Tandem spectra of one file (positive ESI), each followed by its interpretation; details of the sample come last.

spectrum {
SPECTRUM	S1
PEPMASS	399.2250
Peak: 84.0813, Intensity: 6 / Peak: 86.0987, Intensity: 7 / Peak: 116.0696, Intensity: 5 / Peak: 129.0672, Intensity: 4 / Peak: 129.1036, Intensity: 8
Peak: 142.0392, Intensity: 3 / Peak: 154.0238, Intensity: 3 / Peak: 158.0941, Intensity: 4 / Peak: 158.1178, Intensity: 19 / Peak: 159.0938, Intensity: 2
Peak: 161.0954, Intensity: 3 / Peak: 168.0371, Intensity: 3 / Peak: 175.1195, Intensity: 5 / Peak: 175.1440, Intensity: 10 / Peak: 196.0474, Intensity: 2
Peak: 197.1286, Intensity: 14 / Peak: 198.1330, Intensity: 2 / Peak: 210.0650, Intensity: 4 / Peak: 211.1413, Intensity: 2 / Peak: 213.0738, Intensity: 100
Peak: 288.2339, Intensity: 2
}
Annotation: Tentative composition C18H31N4O6+. The call may need more than this one scan. Retention time: 208 s.

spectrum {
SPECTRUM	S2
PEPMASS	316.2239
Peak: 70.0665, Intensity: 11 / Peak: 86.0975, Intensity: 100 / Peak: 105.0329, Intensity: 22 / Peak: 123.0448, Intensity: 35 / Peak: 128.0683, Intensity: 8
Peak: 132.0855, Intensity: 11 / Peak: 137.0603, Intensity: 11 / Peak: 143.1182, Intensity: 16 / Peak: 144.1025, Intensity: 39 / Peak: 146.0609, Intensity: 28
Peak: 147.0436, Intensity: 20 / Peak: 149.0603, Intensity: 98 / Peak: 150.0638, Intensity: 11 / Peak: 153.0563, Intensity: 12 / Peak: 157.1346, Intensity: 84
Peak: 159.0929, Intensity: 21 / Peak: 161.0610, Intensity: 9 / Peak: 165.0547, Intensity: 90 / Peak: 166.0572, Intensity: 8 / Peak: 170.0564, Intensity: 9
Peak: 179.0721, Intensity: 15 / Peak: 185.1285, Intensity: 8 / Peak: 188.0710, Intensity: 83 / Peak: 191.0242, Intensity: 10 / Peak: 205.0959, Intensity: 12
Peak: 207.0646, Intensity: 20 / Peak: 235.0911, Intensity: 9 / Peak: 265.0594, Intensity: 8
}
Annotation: C15H30N3O4+; most likely C15H29N3O4 as [M+H]+. No structure assigned. This scan alone may not settle the call. Estimated probability 0.86. Retention time: 209 s.
Ranked candidates for C15H29N3O4 [M+H]+: Ala-Leu-Leu, CC(C)CC(NC(=O)C(CC(C)C)NC(=O)C(C)N)C(=O)O, p=0.10; Ala-Leu-Ile, CCC(C)C(NC(=O)C(CC(C)C)NC(=O)C(C)N)C(=O)O, p=0.04; Ala-Ile-Ile, CCC(C)C(NC(=O)C(NC(=O)C(C)N)C(C)CC)C(=O)O, p=0.03; Ala-Ile-Leu, CCC(C)C(NC(=O)C(C)N)C(=O)NC(CC(C)C)C(=O)O, p=0.03; something else, p=0.80
Peak assignments: 185.1285: C9H17N2O2+; 170.0564: C6H8N3O3+; 165.0547: C9H9O3+; 161.0610: C10H9O2+; 159.0929: C10H11N2+; 157.1346: C8H17N2O+; 149.0603: C9H9O2+; 146.0609: C9H8NO+; 144.1025: C7H14NO2+; 143.1182: C7H15N2O+; 137.0603: C8H9O2+; 123.0448: C7H7O2+; 86.0975: C5H12N+

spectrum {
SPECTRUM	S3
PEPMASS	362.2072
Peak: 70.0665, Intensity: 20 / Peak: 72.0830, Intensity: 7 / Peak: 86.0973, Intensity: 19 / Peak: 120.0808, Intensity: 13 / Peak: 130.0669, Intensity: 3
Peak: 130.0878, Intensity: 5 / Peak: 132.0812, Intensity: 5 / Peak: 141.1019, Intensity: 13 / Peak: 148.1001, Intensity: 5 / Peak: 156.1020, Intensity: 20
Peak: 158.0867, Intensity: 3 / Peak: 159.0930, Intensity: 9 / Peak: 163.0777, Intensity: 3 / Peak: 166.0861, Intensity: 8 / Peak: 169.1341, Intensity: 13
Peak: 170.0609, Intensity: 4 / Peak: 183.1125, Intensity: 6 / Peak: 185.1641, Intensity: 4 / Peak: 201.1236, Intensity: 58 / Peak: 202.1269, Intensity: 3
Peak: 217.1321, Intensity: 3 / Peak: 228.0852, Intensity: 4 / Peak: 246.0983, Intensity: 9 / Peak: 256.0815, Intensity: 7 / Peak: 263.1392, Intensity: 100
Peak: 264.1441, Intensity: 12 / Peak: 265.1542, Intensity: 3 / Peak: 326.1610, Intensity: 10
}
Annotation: Tentative composition C19H28N3O4+. Estimated probability 0.65. Retention time: 211 s.
Ranked candidates for C19H27N3O4 [M+H]+: Val-Pro-Phe, CC(C)C(N)C(=O)N1CCCC1C(=O)NC(Cc1ccccc1)C(=O)O, p=0.12; something else, p=0.88
Peak assignments: 263.1392: C14H19N2O3+ loss of C5H9NO; 201.1236: C9H17N2O3+; 170.0609: C11H8NO+; 169.1341: C9H17N2O+; 166.0861: C9H12NO2+; 159.0930: C10H11N2+; 156.1020: C8H14NO2+; 141.1019: C7H13N2O+; 132.0812: C9H10N+; 120.0808: C8H10N+; 86.0973: C5H12N+

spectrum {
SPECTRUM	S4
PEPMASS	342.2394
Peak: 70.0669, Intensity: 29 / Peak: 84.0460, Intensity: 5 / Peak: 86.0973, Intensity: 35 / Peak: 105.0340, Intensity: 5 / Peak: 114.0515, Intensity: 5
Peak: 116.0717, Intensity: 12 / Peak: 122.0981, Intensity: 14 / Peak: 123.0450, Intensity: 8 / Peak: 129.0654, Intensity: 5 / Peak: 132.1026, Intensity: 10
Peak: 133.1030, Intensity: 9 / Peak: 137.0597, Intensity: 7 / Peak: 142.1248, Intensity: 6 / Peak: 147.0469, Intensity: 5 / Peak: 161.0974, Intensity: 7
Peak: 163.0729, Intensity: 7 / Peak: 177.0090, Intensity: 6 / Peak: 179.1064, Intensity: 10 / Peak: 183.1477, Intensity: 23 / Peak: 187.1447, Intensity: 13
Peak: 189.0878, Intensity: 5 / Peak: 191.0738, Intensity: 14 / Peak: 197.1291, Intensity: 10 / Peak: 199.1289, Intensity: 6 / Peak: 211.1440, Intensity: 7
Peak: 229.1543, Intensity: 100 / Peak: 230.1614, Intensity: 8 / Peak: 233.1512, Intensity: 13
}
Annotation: C17H32N3O4+; most likely C17H31N3O4 as [M+H]+. No structure assigned. Retention time: 214 s.

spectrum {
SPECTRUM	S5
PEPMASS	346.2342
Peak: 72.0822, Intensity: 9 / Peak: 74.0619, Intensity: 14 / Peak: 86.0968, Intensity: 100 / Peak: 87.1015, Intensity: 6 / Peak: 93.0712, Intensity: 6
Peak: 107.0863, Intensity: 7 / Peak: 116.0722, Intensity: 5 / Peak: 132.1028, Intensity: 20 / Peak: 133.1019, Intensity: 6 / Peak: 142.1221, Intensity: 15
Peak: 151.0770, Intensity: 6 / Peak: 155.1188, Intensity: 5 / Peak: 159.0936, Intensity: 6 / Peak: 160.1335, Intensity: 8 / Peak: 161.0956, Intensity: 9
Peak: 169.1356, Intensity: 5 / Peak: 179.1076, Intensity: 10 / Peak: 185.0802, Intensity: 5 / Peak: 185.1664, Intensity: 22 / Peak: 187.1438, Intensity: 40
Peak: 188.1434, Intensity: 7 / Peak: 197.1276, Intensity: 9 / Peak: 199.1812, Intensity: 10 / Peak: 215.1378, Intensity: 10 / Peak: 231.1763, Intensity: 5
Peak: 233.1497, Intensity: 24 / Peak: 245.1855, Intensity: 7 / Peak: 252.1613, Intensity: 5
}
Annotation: Tentatively Thr-Leu-Ile, CCC(C)C(NC(=O)C(CC(C)C)NC(=O)C(N)C(C)O)C(=O)O or a related isomer (C16H31N3O5, [M+H]+). Estimated probability 0.51. Retention time: 215 s.
Peak assignments: 252.1613: C14H22NO3+ loss of C2H10N2O2; 233.1497: C10H21N2O4+; 199.1812: C11H23N2O+; 188.1434: C13H18N+; 185.1664: C10H21N2O+; 179.1076: C11H15O2+; 160.1335: C8H18NO2+; 155.1188: C8H15N2O+; 133.1019: C10H13+; 132.1028: C6H14NO2+; 107.0863: C8H11+; 93.0712: C7H9+; 86.0968: C5H12N+

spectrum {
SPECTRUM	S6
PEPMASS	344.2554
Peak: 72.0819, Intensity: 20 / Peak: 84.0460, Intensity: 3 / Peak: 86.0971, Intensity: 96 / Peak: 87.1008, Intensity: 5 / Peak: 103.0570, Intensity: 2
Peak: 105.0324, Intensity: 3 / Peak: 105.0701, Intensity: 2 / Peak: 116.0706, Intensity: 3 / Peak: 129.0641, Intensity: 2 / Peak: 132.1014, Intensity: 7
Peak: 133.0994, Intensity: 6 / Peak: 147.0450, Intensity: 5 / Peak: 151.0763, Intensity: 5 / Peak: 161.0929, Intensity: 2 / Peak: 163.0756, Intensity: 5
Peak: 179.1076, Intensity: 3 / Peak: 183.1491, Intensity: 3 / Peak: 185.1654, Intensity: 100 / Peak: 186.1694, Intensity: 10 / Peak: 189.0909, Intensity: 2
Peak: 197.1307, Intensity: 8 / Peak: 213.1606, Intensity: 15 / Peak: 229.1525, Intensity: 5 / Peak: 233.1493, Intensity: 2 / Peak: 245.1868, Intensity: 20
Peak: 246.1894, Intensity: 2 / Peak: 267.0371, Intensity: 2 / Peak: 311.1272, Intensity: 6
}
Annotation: Composition C17H34N3O4+; not identified further. This scan alone may not settle the call. Estimated probability 0.90. Retention time: 217 s.
Ranked candidates for C17H33N3O4 [M+H]+: Leu-Val-Ile, CCC(C)C(NC(=O)C(NC(=O)C(N)CC(C)C)C(C)C)C(=O)O, p=0.04; Leu-Val-Leu, CC(C)CC(N)C(=O)NC(C(=O)NC(CC(C)C)C(=O)O)C(C)C, p=0.03; Ile-Val-Leu, CCC(C)C(N)C(=O)NC(C(=O)NC(CC(C)C)C(=O)O)C(C)C, p=0.03; something else, p=0.90
Peak assignments: 245.1868: C12H25N2O3+ loss of C5H9NO; 213.1606: C11H21N2O2+; 185.1654: C10H21N2O+; 163.0756: C10H11O2+; 151.0763: C9H11O2+; 147.0450: C9H7O2+; 86.0971: C5H12N+; 72.0819: C4H10N+

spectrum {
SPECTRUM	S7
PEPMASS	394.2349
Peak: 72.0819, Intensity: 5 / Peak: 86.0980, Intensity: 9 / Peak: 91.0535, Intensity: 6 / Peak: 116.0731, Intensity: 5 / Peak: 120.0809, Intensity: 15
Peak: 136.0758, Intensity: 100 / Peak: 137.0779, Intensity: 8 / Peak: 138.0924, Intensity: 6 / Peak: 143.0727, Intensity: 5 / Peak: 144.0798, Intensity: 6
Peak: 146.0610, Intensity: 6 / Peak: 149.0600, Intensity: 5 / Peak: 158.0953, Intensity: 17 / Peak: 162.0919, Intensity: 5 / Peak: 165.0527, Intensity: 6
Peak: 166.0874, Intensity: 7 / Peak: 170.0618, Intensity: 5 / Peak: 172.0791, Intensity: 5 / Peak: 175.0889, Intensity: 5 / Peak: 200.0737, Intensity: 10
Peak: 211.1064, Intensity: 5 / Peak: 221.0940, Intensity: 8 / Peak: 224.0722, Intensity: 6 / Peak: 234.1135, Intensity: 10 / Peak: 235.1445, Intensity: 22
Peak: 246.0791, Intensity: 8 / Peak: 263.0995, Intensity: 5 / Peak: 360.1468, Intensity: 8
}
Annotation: C20H32N3O5+; most likely C20H31N3O5 as [M+H]+. No structure assigned. Estimated probability 0.81. Retention time: 219 s.
Ranked candidates for C20H31N3O5 [M+H]+: Tyr-Val-Leu, CC(C)CC(NC(=O)C(NC(=O)C(N)Cc1ccc(O)cc1)C(C)C)C(=O)O, p=0.10; Tyr-Val-Ile, CCC(C)C(NC(=O)C(NC(=O)C(N)Cc1ccc(O)cc1)C(C)C)C(=O)O, p=0.09; Tyr-Ile-Val, CCC(C)C(NC(=O)C(N)Cc1ccc(O)cc1)C(=O)NC(C(=O)O)C(C)C, p=0.05; Tyr-Leu-Val, CC(C)CC(NC(=O)C(N)Cc1ccc(O)cc1)C(=O)NC(C(=O)O)C(C)C, p=0.05; Val-Tyr-Ile, CCC(C)C(NC(=O)C(Cc1ccc(O)cc1)NC(=O)C(N)C(C)C)C(=O)O, p=0.04; something else, p=0.67
Peak assignments: 235.1445: C13H19N2O2+; 234.1135: C13H16NO3+; 166.0874: C9H12NO2+; 162.0919: C10H12NO+; 149.0600: C9H9O2+; 146.0610: C9H8NO+; 138.0924: C8H12NO+; 136.0758: C8H10NO+; 120.0809: C8H10N+; 72.0819: C4H10N+

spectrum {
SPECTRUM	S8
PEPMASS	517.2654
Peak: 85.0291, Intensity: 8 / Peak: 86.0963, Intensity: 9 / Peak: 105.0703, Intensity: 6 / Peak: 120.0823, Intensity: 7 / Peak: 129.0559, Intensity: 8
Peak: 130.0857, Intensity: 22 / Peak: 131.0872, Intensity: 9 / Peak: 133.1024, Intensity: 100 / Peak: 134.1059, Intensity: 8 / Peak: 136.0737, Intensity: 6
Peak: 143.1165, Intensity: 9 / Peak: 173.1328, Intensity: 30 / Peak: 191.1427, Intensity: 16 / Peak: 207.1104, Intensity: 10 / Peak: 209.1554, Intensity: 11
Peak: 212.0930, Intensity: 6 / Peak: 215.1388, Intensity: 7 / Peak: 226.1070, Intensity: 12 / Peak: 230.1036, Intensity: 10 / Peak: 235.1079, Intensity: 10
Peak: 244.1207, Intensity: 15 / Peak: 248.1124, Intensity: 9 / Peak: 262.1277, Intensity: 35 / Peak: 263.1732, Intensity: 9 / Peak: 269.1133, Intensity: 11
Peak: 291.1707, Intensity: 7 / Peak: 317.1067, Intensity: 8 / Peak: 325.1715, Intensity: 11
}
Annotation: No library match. No confident formula. Fragments with one fitting formula: 173.1328 C13H17+, 105.0703 C8H9+, 86.0963 C5H12N+, 85.0291 C4H5O2+. Retention time: 220 s.

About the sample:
Source given for the study: food metagenome
Mass spectrometer: maXis
Preparation in this study: Standard global foodomics ethanol extraction; C18 reversed-phase UHPLC; Bruker maXis Impact QTOF, positive polarity LC-MS/MS.
Method: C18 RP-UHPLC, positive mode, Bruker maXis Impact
Material: Lorimar 2015 Vineyard Blend (42% Grenache Blanc, 33% Viognier,25% Roussanne)-13.7% ABV
Extract: ethanol extraction
Beverage category: white wine
Data set: GFOP beverage
Keywords: food, beverage
MassIVE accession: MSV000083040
